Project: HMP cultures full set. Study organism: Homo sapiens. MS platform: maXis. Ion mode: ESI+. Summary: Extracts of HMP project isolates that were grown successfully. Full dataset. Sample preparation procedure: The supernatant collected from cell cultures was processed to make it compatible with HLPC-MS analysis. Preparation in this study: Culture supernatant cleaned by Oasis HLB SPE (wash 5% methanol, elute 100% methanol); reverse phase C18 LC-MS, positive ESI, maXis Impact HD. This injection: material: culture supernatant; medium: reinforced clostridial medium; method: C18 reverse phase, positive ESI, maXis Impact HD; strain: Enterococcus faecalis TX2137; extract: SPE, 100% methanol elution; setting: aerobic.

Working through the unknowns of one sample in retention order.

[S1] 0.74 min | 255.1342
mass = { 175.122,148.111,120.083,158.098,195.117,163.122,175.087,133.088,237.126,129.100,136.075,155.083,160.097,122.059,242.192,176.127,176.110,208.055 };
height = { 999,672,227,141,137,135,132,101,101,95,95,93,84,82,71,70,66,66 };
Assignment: Likely pyrraline, NC(CCCCn1c(C=O)ccc1CO)C(=O)O (C12H18N2O4, [M+H]+). Likely class: Carboxylic acids and derivatives. Confidence 0.83.
Assigned peaks: 175.122: C11H15N2+ (CH4O4 lost); 175.087: C10H11N2O+ (C2H8O3 lost); 163.122: C10H15N2+ (C2H4O4 lost); 160.097: C7H14NO3+ (C5H5NO lost); 148.111: C10H14N+ (C2H5NO4 lost); 136.075: C8H10NO+ (C4H9NO3 lost); 133.088: C9H11N+•; 122.059: C7H8NO+ (C5H11NO3 lost)
Chance of each structure for C12H18N2O4 [M+H]+: pyrraline, NC(CCCCn1c(C=O)ccc1CO)C(=O)O (0.83); other (0.17)

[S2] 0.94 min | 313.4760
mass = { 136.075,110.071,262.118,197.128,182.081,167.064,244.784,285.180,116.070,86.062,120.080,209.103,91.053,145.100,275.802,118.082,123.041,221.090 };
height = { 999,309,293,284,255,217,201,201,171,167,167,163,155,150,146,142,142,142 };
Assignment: No formula scored well. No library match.

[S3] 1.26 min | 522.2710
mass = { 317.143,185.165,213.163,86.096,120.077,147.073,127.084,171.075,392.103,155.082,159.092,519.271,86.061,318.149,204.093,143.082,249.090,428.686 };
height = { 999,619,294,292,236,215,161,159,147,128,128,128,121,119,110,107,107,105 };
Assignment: Low-mass fragments fit 86.096 C5H12N+, 86.061 C4H8NO+. Commonly read as 86.096 (leucine or isoleucine immonium), though other structures fit. No formula scored well. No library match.

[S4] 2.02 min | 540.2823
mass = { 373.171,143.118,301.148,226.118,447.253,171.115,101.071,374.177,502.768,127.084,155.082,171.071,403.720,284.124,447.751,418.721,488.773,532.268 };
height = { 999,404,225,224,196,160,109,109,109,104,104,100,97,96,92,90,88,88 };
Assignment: Low-mass fragments fit 101.071 C4H9N2O+. No formula scored well. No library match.

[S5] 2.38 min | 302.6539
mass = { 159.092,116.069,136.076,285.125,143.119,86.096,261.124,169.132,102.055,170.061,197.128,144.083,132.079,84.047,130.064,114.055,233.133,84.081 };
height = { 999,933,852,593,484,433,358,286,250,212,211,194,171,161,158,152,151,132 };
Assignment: Low-mass fragments fit 102.055 C4H8NO2+, 86.096 C5H12N+, 84.081 C5H10N+. Commonly read as 86.096 (leucine or isoleucine immonium), though other structures fit. No formula scored well. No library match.

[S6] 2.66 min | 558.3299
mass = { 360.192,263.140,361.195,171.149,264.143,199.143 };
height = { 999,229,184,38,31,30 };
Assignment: [M+H]+ of C29H43N5O6; probably CC(C)C(N)C(=O)NC(C(=O)N1CCCC1C(=O)N1CCCC1C(=O)NC(Cc1ccccc1)C(=O)O)C(C)C or a near isomer. Confidence 0.78.
Assigned peaks: 360.192: C19H26N3O4+ (C10H18N2O2 lost); 263.140: C14H19N2O3+
Chance of each structure for C29H43N5O6 [M+H]+: CC(C)C(N)C(=O)NC(C(=O)N1CCCC1C(=O)N1CCCC1C(=O)NC(Cc1ccccc1)C(=O)O)C(C)C (0.78); other (0.22)

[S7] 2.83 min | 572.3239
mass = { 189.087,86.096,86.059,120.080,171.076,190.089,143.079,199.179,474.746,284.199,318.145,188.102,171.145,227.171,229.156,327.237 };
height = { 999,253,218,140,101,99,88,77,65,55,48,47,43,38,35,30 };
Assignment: Low-mass fragments fit 86.096 C5H12N+, 86.059 C4H8NO+. Commonly read as 86.096 (leucine or isoleucine immonium), though other structures fit. No formula scored well. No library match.
